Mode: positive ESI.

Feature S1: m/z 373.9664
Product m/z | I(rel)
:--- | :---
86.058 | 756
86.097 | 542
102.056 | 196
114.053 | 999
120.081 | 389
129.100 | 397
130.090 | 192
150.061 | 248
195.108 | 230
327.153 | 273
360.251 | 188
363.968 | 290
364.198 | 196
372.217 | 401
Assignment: Small ions: 120.081 C8H10N+, 86.097 C5H12N+. Often a marker: 120.081 (phenylalanine immonium), 86.097 (leucine or isoleucine immonium); isomers are possible. RT 233 s.

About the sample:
Species: Mus musculus
Acquired on: Bruker impact HD (Q-TOF)
Preparation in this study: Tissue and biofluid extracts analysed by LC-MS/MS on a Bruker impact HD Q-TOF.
Run details: time: embryonic day 17.5
Title: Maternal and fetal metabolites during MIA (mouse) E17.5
